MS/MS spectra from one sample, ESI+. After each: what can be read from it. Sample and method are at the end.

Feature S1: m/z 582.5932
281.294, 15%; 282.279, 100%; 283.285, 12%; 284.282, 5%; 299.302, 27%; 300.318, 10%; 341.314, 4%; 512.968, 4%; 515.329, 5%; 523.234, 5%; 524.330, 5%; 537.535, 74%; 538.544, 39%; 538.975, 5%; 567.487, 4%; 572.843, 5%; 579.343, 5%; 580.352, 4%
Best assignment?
[M+NH4]+ of C36H72N2O2; probably N-[2-(hexadecanoylamino)ethyl]octadecanamide, CCCCCCCCCCCCCCCCCC(=O)NCCNC(=O)CCCCCCCCCCCCCCC or a near isomer. (p = 0.72). Eluted at 10.5 min.
Fragment ions: 281.294: C18H37N2+; 282.279: C18H36NO+; 341.314: C20H41N2O2+; 537.535: C34H69N2O2+
Possible structures for C36H72N2O2 [M+NH4]+ (probability): N-[2-(hexadecanoylamino)ethyl]octadecanamide, CCCCCCCCCCCCCCCCCC(=O)NCCNC(=O)CCCCCCCCCCCCCCC, p=0.72; something else, p=0.28

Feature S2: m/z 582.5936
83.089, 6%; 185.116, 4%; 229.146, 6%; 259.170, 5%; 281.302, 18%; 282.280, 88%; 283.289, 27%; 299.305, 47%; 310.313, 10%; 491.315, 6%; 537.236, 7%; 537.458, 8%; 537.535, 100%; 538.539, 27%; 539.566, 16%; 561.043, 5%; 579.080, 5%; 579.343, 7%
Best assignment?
[M+NH4]+ of C36H72N2O2; probably N-[2-(hexadecanoylamino)ethyl]octadecanamide, CCCCCCCCCCCCCCCCCC(=O)NCCNC(=O)CCCCCCCCCCCCCCC or a near isomer. (p = 0.70). Eluted at 10.5 min.
Fragment ions: 282.280: C18H36NO+; 299.305: C18H39N2O+; 537.535: C34H69N2O2+
Possible structures for C36H72N2O2 [M+NH4]+ (probability): N-[2-(hexadecanoylamino)ethyl]octadecanamide, CCCCCCCCCCCCCCCCCC(=O)NCCNC(=O)CCCCCCCCCCCCCCC, p=0.70; something else, p=0.30

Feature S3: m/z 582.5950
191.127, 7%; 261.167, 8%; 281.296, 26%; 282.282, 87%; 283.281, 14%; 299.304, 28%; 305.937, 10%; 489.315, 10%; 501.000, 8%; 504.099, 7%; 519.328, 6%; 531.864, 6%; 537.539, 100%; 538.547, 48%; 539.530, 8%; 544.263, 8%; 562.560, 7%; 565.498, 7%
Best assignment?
Ion formula probably C36H76N3O2+. A better scan would help confirm this. Eluted at 10.5 min.

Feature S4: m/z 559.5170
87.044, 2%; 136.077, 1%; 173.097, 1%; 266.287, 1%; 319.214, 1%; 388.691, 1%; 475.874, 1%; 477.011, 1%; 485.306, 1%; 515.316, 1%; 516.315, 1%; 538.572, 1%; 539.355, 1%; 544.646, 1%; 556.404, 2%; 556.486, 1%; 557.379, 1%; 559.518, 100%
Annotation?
Ion formula probably C34H68N2NaO2+. Another ion of the same compound would help confirm this. Eluted at 10.4 min.

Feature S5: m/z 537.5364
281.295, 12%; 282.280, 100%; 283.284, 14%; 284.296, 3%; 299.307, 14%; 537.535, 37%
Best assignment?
Tentatively N-[2-(hexadecanoylamino)ethyl]hexadecanamide, CCCCCCCCCCCCCCCC(=O)NCCNC(=O)CCCCCCCCCCCCCCC or a related isomer (C34H68N2O2, [M+H]+). Class: Fatty Acyls. A better scan would help confirm this. (p = 0.53). Eluted at 10.4 min.
Fragment ions: 281.295: C18H37N2+; 282.280: C18H36NO+; 299.307: C18H39N2O+; 537.535: C34H69N2O2+ precursor
Possible structures for C34H68N2O2 [M+H]+ (probability): N-[2-(hexadecanoylamino)ethyl]hexadecanamide, CCCCCCCCCCCCCCCC(=O)NCCNC(=O)CCCCCCCCCCCCCCC, p=0.53; something else, p=0.47

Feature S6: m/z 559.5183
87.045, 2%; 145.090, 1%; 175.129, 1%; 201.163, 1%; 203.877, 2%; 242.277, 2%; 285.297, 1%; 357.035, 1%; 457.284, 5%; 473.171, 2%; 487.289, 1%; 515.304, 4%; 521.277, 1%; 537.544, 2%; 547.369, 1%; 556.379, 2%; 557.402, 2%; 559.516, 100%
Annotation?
Ion formula probably C34H68N2NaO2+. Another ion of the same compound would help confirm this. Eluted at 10.4 min.

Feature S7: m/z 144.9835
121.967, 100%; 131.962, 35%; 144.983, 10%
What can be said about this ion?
Ion formula probably C5H2N2NaS+. A better scan would help confirm this. Some main peaks are unassigned, so the spectrum may be mixed. Eluted at 10.5 min.

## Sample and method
Species: Homo sapiens
Acquired on: maXis
Study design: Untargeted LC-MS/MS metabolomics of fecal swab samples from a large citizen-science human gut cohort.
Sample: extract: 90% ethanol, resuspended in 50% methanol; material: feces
Title: AmericanGut3K dataset
Tags: Fecal
MassIVE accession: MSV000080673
